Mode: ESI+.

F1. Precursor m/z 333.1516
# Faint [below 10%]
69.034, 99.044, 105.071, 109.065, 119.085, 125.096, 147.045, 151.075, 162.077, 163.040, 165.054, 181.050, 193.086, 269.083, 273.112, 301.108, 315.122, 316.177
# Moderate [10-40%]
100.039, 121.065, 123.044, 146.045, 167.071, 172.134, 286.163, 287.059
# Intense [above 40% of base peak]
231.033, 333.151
By mass alone: 167.071 C9H11O3+, 125.096 C8H13O+, 123.044 C7H7O2+, 121.065 C8H9O+, 119.085 C9H11+, 105.071 C8H9+, 100.039 C4H6NO2+, 99.044 C5H7O2+, 69.034 C4H5O+. No formula scored well. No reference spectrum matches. Elutes at 2.4 min.

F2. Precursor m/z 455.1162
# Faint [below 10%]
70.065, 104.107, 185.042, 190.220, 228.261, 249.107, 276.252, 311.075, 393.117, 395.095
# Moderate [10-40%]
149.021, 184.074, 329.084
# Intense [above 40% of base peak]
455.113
Neutral losses: C2H4O2 to 395.095. By mass alone: 104.107 C5H14NO+, 70.065 C4H8N+. Possible markers: 104.107 (choline). No formula scored well. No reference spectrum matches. Elutes at 2.3 min.

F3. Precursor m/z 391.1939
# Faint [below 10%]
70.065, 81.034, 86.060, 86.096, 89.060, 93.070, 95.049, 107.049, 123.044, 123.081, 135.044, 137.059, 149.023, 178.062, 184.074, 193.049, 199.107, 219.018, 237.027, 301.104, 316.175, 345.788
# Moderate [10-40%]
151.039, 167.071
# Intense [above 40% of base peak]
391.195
By mass alone: 123.081 C8H11O+, 123.044 C7H7O2+, 107.049 C7H7O+, 95.049 C6H7O+, 93.070 C7H9+, 89.060 C4H9O2+, 86.096 C5H12N+, 86.060 C4H8NO+, 81.034 C5H5O+, 70.065 C4H8N+. Possible markers: 70.065 (proline immonium). No formula scored well. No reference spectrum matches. Elutes at 2.4 min.

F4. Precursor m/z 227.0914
# Faint [below 10%]
55.018 [C3H3O+], 93.070, 95.049, 101.060, 121.065, 139.076, 156.074, 163.112, 167.070 [C9H11O3+ loss of C2H4O2], 171.065, 173.081, 179.070, 182.053, 191.107, 209.117
# Moderate [10-40%]
73.029 [C3H5O2+], 123.044 [C7H7O2+], 167.107, 209.081 [C11H13O4+ loss of H2O], 227.091 [C11H15O5+ (precursor)]
# Intense [above 40% of base peak]
140.047 [C7H8O3+•], 155.070 [C8H11O3+ loss of C3H4O2], 181.050 [C9H9O4+ loss of C2H6O]
Tentatively COc1cc(C(=O)CCO)cc(OC)c1O or a related isomer (C11H14O5, [M+H]+). Likely class: Organooxygen compounds. (p = 0.50). Elutes at 2.3 min.
Candidates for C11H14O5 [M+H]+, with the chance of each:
  COc1cc(C(=O)CCO)cc(OC)c1O, p=26%
  COc1cc(C(=O)CCO)cc(CO)c1O, p=3%
  other, p=71%

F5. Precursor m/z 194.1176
# Faint [below 10%]
58.066 [C3H8N+], 79.054 [C6H7+], 91.054 [C7H7+], 93.070 [C7H9+], 95.049 [C6H7O+ loss of C5H9NO], 99.044 [C5H7O2+ loss of C6H9N], 105.070 [C8H9+ loss of C3H7NO2], 107.086 [C8H11+ loss of C3H5NO2], 109.065 [C7H9O+ loss of C4H7NO], 119.086 [C9H11+ loss of C2H5NO2], 123.081 [C8H11O+ loss of C3H5NO], 131.085 [C10H11+ loss of CH5NO2], 133.065 [C9H9O+ loss of C2H7NO], 133.101 [C10H13+ loss of CH3NO2], 136.084, 139.076 [C8H11O2+ loss of C3H5N], 147.117, 149.096 [C10H13O+ loss of CH3NO], 151.112 [C10H15O+ loss of HNCO], 175.112, 179.034, 180.078
# Moderate [10-40%]
107.049 [C7H7O+ loss of C4H9NO], 135.044 [C8H7O2+ loss of C3H9N], 135.080 [C9H11O+ loss of C2H5NO], 163.076 [C10H11O2+ loss of CH5N], 167.070
# Intense [above 40% of base peak]
194.118 [C11H16NO2+ (precursor)]
Likely formula C11H15NO2 ([M+H]+, ion C11H16NO2+). (p = 0.85). Elutes at 2.3 min.
Candidates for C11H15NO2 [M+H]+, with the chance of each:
  3,4-Methylenedioxy-N-methylamphetamine (MDMA), CNC(C)Cc1ccc2c(c1)OCO2, p=30%
  other, p=70%

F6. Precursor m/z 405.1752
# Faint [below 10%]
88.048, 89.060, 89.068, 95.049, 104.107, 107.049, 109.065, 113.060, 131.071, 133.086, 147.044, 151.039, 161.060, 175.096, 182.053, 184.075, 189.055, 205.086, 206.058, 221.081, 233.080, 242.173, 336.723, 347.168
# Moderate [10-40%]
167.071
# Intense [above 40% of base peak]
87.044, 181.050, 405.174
By mass alone: 167.071 C9H11O3+, 133.086 C6H13O3+, 131.071 C6H11O3+, 113.060 C6H9O2+, 95.049 C6H7O+, 89.060 C4H9O2+, 87.044 C4H7O2+. No formula scored well. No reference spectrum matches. Elutes at 2.3 min.

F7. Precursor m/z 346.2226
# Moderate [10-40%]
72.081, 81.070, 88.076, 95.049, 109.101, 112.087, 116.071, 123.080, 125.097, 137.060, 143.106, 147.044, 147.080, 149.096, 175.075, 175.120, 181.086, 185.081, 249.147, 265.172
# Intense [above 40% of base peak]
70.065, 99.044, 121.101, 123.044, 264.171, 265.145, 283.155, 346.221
By mass alone: 125.097 C8H13O+, 123.080 C8H11O+, 123.044 C7H7O2+, 121.101 C9H13+, 116.071 C5H10NO2+, 112.087 C5H10N3+, 109.101 C8H13+, 99.044 C5H7O2+, 95.049 C6H7O+, 88.076 C4H10NO+, 81.070 C6H9+, 72.081 C4H10N+, 70.065 C4H8N+. Possible markers: 70.065 (proline immonium). No formula scored well. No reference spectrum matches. Elutes at 2.3 min.

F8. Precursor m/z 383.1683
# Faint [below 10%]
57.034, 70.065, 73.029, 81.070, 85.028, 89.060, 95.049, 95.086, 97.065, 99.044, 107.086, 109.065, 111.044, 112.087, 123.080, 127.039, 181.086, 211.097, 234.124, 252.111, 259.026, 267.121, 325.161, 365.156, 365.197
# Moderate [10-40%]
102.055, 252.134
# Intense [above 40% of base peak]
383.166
By mass alone: 127.039 C6H7O3+, 123.080 C8H11O+, 112.087 C5H10N3+, 109.065 C7H9O+, 107.086 C8H11+, 102.055 C4H8NO2+, 99.044 C5H7O2+, 97.065 C6H9O+, 95.086 C7H11+, 95.049 C6H7O+, 89.060 C4H9O2+, 85.028 C4H5O2+, 81.070 C6H9+, 73.029 C3H5O2+, 70.065 C4H8N+, 57.034 C3H5O+. Possible markers: 89.060 (polyethylene glycol unit). No formula scored well. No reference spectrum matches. Elutes at 2.4 min.

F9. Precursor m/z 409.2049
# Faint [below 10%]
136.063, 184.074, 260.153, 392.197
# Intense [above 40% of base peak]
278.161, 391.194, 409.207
Neutral losses: H2O to 391.194. Ranked ion formulas (unconfirmed): C17H30N4NaO6+ (score 0.39, explains 87%). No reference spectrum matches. Elutes at 2.3 min.

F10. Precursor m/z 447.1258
# Faint [below 10%]
69.975, 70.065, 85.029 [C4H5O2+], 86.096, 87.045, 95.060, 95.086 [C7H11+], 123.043, 157.025 [C8H6NaO2+], 184.986, 245.264, 269.804, 296.114
# Moderate [10-40%]
113.071, 181.050 [C9H9O4+], 205.047 [C9H10NaO4+], 211.097 [C11H15O4+], 246.132, 447.130 [C20H24NaO10+ (precursor)]
# Intense [above 40% of base peak]
233.042 [C10H10NaO5+], 285.181
Ion formula probably C20H24NaO10+. (p = 0.63). Elutes at 2.3 min.

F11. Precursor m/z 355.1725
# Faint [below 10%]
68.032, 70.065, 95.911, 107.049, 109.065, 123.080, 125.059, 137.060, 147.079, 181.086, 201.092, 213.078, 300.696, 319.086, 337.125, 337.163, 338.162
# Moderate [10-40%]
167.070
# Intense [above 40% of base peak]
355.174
Neutral losses: H2O to 337.163. By mass alone: 137.060 C8H9O2+, 109.065 C7H9O+, 107.049 C7H7O+, 70.065 C4H8N+. Possible markers: 70.065 (proline immonium). No formula scored well. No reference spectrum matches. Elutes at 2.3 min.

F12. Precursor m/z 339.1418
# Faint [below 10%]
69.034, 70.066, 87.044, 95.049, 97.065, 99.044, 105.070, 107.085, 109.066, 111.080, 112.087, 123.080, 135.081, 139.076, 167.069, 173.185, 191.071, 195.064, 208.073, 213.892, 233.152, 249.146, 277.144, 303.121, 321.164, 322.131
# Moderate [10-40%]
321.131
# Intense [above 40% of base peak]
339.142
By mass alone: 135.081 C9H11O+, 112.087 C5H10N3+, 107.085 C8H11+, 105.070 C8H9+, 99.044 C5H7O2+, 97.065 C6H9O+, 95.049 C6H7O+, 87.044 C4H7O2+, 70.066 C4H8N+, 69.034 C4H5O+. Possible markers: 70.066 (proline immonium). No formula scored well. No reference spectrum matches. Elutes at 2.3 min.

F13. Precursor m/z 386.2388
# Faint [below 10%]
69.034 [C4H5O+], 70.066, 72.081, 81.034, 85.029 [C4H5O2+], 98.899, 107.049, 107.071, 123.117, 147.065 [C6H11O4+], 153.055 [C8H9O3+], 175.098, 183.066, 207.123 [C9H19O5+], 234.113, 235.118, 255.170, 295.176 [C13H27O7+ loss of C3H9NO2], 367.213
# Moderate [10-40%]
87.044 [C4H7O2+], 131.070 [C6H11O3+], 167.070 [C9H11O3+], 177.113 [C8H17O4+], 181.050 [C9H9O4+]
# Intense [above 40% of base peak]
89.060 [C4H9O2+], 103.039 [C4H7O3+], 133.086 [C6H13O3+], 341.182 [C14H29O9+ loss of C2H7N]
Likely formula C16H32O9 ([M+NH4]+, ion C16H36NO9+). (p = 0.84). Elutes at 2.3 min.
Candidates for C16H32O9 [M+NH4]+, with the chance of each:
  CCOC(=O)COCCOCCOCCOCCOCCOCCO, p=15%
  other, p=85%

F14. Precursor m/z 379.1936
# Faint [below 10%]
61.970, 70.066, 81.070, 95.086 [C7H11+], 97.064 [C6H9O+], 99.044 [C5H7O2+], 109.065 [C7H9O+], 111.080 [C7H11O+], 133.029 [C8H5O2+], 136.117, 149.097 [C10H13O+], 152.070, 165.054 [C9H9O3+], 181.049 [C9H9O4+], 183.066 [C9H11O4+], 188.057, 215.058, 243.085
# Intense [above 40% of base peak]
347.168 [C14H28NaO8+ loss of CH4O], 379.194 [C15H32NaO9+ (precursor)]
Likely formula C15H32O9 ([M+Na]+, ion C15H32NaO9+). This ion alone may not settle the call. (p = 0.77). Elutes at 2.4 min.

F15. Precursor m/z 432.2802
# Faint [below 10%]
70.066, 86.097, 123.044, 161.060, 167.071 [C9H11O3+], 221.082, 221.139, 233.083, 270.189, 300.146, 401.122
# Moderate [10-40%]
87.044 [C4H7O2+], 177.112 [C8H17O4+ (piece *CCOCCOCCOCCO)], 181.050 [C9H9O4+], 269.185, 371.228 [C16H35O9+ (piece *OCCOCCOCCOCCOCCOCCOCCOCCO)]
# Intense [above 40% of base peak]
89.060 [C4H9O2+ (piece *CCOCCO)], 133.086 [C6H13O3+ (piece *CCOCCOCCO)]
[M+NH4]+ of C18H38O10, probably Nonaethylene glycol, OCCOCCOCCOCCOCCOCCOCCOCCOCCO. Likely class: Organooxygen compounds. (p = 0.83). Elutes at 2.4 min.
Candidates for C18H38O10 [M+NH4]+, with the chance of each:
  Nonaethylene glycol, OCCOCCOCCOCCOCCOCCOCCOCCOCCO, p=83%
  other, p=17%

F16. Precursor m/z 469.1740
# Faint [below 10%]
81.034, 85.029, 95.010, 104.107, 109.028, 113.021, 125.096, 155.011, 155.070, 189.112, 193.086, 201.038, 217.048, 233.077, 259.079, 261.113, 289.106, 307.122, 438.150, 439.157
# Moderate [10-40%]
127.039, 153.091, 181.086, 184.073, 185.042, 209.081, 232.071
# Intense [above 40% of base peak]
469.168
Neutral losses: C6H10O5 to 307.122. By mass alone: 155.070 C8H11O3+, 127.039 C6H7O3+, 125.096 C8H13O+, 109.028 C6H5O2+, 104.107 C5H14NO+, 85.029 C4H5O2+, 81.034 C5H5O+. Possible markers: 104.107 (choline). No formula scored well. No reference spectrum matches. Elutes at 2.4 min.

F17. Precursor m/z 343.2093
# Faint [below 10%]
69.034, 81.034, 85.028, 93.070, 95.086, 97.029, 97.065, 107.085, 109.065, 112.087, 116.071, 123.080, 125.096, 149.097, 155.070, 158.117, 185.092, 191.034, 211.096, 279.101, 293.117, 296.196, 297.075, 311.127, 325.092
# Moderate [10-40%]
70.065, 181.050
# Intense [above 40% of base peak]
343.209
By mass alone: 158.117 C8H16NO2+, 125.096 C8H13O+, 116.071 C5H10NO2+, 112.087 C5H10N3+, 109.065 C7H9O+, 97.029 C5H5O2+, 95.086 C7H11+, 93.070 C7H9+, 85.028 C4H5O2+, 81.034 C5H5O+, 70.065 C4H8N+, 69.034 C4H5O+. Possible markers: 70.065 (proline immonium). No formula scored well. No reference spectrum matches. Elutes at 2.4 min.

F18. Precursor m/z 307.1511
# Faint [below 10%]
67.055 [C5H7+], 83.049 [C5H7O+], 85.029 [C4H5O2+], 95.086 [C7H11+], 99.044 [C5H7O2+], 109.065 [C7H9O+], 119.086 [C9H11+], 123.081 [C8H11O+], 131.086 [C10H11+], 135.080 [C9H11O+], 149.096 [C10H13O+], 153.091 [C9H13O2+], 159.080 [C11H11O+], 179.068 [C8H12NaO3+], 181.086 [C10H13O3+], 187.075 [C12H11O2+], 189.128 [C13H17O+], 199.064, 207.138 [C13H19O2+], 231.104, 247.096, 261.065, 261.113, 285.065
# Moderate [10-40%]
243.054, 289.106, 289.142 [C15H22NaO4+ loss of H2O]
# Intense [above 40% of base peak]
307.152 [C15H24NaO5+ (precursor)]
Ion formula probably C15H24NaO5+. This scan alone may not settle the call. (p = 0.89). Elutes at 2.4 min.

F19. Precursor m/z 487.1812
# Faint [below 10%]
69.034 [C4H5O+], 97.029 [C5H5O2+], 187.076 [C12H11O2+], 191.071 [C11H11O3+], 261.113 [C15H17O4+]
# Moderate [10-40%]
81.034 [C5H5O+], 85.029 [C4H5O2+], 99.044 [C5H7O2+], 103.039 [C4H7O3+], 109.029 [C6H5O2+], 125.096 [C8H13O+], 145.050 [C6H9O4+], 155.011, 189.113 [C9H17O4+], 193.086 [C11H13O3+], 211.097 [C11H15O4+], 223.097 [C12H15O4+], 227.128 [C12H19O4+], 235.097 [C13H15O4+], 245.139 [C12H21O5+], 247.097 [C14H15O4+], 265.107 [C14H17O5+], 289.107 [C16H17O5+], 307.094
# Intense [above 40% of base peak]
127.039 [C6H7O3+], 153.091 [C9H13O2+], 181.086 [C10H13O3+], 209.081 [C11H13O4+]
Ion formula C22H31O12+; adduct and structure open. This scan alone may not settle the call. (p = 0.93). Elutes at 2.4 min.

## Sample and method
Acquired on: Q Exactive
Run type: blank
Method: C18 RP-UHPLC Q Exactive positive
Data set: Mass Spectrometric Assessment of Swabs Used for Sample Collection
Keywords: Swab, metabolomics, GNPS, feces
